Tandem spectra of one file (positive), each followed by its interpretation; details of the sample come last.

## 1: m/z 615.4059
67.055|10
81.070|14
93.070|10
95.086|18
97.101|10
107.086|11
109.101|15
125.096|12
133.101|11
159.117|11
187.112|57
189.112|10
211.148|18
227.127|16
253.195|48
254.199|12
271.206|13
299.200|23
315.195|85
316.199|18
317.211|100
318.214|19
Fragments with one fitting formula: 159.117 C12H15+, 133.101 C10H13+, 109.101 C8H13+, 107.086 C8H11+, 97.101 C7H13+, 95.086 C7H11+, 93.070 C7H9+, 81.070 C6H9+, 67.055 C5H7+. Eluted at 5.0 min.

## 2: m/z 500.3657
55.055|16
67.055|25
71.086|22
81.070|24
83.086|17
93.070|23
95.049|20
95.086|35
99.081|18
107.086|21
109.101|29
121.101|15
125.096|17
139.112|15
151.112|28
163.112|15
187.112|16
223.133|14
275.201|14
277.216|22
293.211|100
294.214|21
Fragments with one fitting formula: 151.112 C10H15O+, 121.101 C9H13+, 109.101 C8H13+, 107.086 C8H11+, 95.086 C7H11+, 93.070 C7H9+, 83.086 C6H11+, 81.070 C6H9+, 71.086 C5H11+, 67.055 C5H7+, 55.055 C4H7+. Eluted at 5.1 min.

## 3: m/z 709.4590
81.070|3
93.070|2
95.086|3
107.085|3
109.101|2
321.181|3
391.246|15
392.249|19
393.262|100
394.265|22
Formula candidates: C43H66O6P+ 0.11. Eluted at 5.0 min.

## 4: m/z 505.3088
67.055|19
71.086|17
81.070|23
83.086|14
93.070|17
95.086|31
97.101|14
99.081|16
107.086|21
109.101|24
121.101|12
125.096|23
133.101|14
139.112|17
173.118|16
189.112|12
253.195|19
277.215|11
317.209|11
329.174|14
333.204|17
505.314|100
Fragments with one fitting formula: 173.118 C9H17O3+, 139.112 C9H15O+, 133.101 C10H13+, 121.101 C9H13+, 109.101 C8H13+, 107.086 C8H11+, 97.101 C7H13+, 95.086 C7H11+, 93.070 C7H9+, 83.086 C6H11+, 81.070 C6H9+, 71.086 C5H11+, 67.055 C5H7+. Formula candidates: C28H45N2O4S+ 0.33. Eluted at 5.1 min.

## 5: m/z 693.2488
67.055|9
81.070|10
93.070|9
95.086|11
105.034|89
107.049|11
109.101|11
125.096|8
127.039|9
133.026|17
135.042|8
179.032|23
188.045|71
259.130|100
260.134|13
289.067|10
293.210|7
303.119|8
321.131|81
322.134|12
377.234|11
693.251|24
Fragments with one fitting formula: 109.101 C8H13+, 95.086 C7H11+, 93.070 C7H9+, 81.070 C6H9+, 67.055 C5H7+. Eluted at 5.0 min.

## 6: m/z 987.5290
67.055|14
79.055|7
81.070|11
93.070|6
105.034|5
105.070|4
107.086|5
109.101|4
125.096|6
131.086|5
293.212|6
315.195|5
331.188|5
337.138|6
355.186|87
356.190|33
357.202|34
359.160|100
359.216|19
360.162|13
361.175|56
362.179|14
Fragments with one fitting formula: 93.070 C7H9+, 81.070 C6H9+, 79.055 C6H7+, 67.055 C5H7+. Eluted at 5.1 min.

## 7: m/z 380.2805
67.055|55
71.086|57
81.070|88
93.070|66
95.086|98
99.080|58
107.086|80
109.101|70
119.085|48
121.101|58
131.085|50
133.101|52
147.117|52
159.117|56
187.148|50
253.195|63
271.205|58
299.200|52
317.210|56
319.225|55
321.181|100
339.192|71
Tentative composition C22H38NO4+. This ion alone may not settle the call. Confidence 0.81. Eluted at 5.0 min.
Peaks: 319.225 C20H31O3+ | 317.210 C20H29O3+ | 299.200 C20H27O2+ | 271.205 C19H27O+ | 253.195 C19H25+ | 187.148 C14H19+ | 159.117 C12H15+ | 147.117 C11H15+ | 133.101 C10H13+ | 131.085 C10H11+ | 121.101 C9H13+ | 119.085 C9H11+ | 109.101 C8H13+ | 107.086 C8H11+ | 99.080 C6H11O+ | 95.086 C7H11+ | 93.070 C7H9+ | 81.070 C6H9+ | 71.086 C5H11+ | 67.055 C5H7+

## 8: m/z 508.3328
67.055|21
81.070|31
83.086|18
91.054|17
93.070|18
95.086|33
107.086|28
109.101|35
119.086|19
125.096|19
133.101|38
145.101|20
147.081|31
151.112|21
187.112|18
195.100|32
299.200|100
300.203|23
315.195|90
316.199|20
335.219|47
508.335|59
Fragments with one fitting formula: 145.101 C11H13+, 133.101 C10H13+, 119.086 C9H11+, 109.101 C8H13+, 107.086 C8H11+, 95.086 C7H11+, 93.070 C7H9+, 91.054 C7H7+, 83.086 C6H11+, 81.070 C6H9+, 67.055 C5H7+. Often a marker: 91.054 (benzyl or tropylium); isomers are possible. Eluted at 5.0 min.

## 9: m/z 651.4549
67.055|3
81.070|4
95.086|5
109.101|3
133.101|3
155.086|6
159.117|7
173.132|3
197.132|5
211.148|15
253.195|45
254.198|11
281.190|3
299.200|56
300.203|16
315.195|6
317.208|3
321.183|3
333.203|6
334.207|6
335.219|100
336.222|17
Fragments with one fitting formula: 159.117 C12H15+, 155.086 C12H11+. Eluted at 5.0 min.

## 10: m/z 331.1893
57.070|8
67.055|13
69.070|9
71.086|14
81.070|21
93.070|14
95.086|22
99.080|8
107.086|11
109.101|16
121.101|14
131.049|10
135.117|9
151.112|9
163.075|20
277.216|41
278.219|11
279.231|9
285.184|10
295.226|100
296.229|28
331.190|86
Ion C18H28NaO4+, likely [M+Na]+ of C18H28O4; structure open. Eluted at 5.0 min.

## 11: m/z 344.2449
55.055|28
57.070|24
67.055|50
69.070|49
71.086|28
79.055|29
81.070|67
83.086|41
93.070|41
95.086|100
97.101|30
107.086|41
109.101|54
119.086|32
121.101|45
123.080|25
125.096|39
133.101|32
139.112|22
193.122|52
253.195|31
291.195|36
Ion C18H34NO5+, likely [M+NH4]+ of C18H30O5; structure open. A better scan would help confirm this. Confidence 0.75. Eluted at 5.0 min.
Peaks: 291.195 C18H27O3+ | 139.112 C9H15O+ | 133.101 C10H13+ | 125.096 C8H13O+ | 123.080 C8H11O+ | 121.101 C9H13+ | 119.086 C9H11+ | 109.101 C8H13+ | 107.086 C8H11+ | 97.101 C7H13+ | 95.086 C7H11+ | 93.070 C7H9+ | 83.086 C6H11+ | 81.070 C6H9+ | 79.055 C6H7+ | 71.086 C5H11+ | 69.070 C5H9+ | 67.055 C5H7+ | 57.070 C4H9+ | 55.055 C4H7+

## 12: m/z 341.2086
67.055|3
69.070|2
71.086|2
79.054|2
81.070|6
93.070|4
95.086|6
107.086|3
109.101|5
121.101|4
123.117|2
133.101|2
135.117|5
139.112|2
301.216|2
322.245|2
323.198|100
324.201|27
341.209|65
Ion C20H30NaO3+, likely [M+Na]+ of C20H30O3; structure open. A better scan would help confirm this. Confidence 0.81. Eluted at 5.2 min.
Candidates for C20H30O3 [M+Na]+, with the chance of each: 0.05 12-Hydroxyabietic acid, CC(C)C1=CC2=CCC3C(C)(C(=O)O)CCCC3(C)C2CC1O | 0.05 (Ent-7alpha)-7-Hydroxy-8(14),15-pimaradien-19-oic acid, C=CC1(C)C=C2C(O)CC3C(C)(C(=O)O)CCCC3(C)C2CC1 | 0.90 other
Peaks: 341.209 precursor | 323.198 C20H28NaO2+ | 135.117 C10H15+ | 121.101 C9H13+ | 109.101 C8H13+ | 95.086 C7H11+ | 93.070 C7H9+ | 81.070 C6H9+

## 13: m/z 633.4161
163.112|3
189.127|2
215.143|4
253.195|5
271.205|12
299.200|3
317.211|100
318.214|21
Tentative composition C40H57O6+. Confidence 0.57. Eluted at 5.0 min.
Peaks: 317.211 C20H29O3+ | 271.205 C19H27O+ | 253.195 C19H25+

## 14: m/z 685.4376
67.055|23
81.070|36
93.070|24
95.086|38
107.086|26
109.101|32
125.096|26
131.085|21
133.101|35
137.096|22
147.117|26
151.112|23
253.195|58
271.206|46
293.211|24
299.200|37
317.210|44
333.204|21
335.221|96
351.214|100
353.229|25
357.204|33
Fragments with one fitting formula: 151.112 C10H15O+, 147.117 C11H15+, 133.101 C10H13+, 131.085 C10H11+, 125.096 C8H13O+, 109.101 C8H13+, 107.086 C8H11+, 95.086 C7H11+, 93.070 C7H9+, 81.070 C6H9+, 67.055 C5H7+. Eluted at 5.0 min.

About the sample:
Sample origin: Mus musculus
Instrument: Q Exactive
Preparation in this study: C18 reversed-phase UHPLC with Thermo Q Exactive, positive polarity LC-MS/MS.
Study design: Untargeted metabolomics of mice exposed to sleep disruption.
Treatment: sleep disruption (group not specified)
Strain: C57BL/6N
Method: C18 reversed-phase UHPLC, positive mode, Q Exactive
Title: ONR MouseStudy
MassIVE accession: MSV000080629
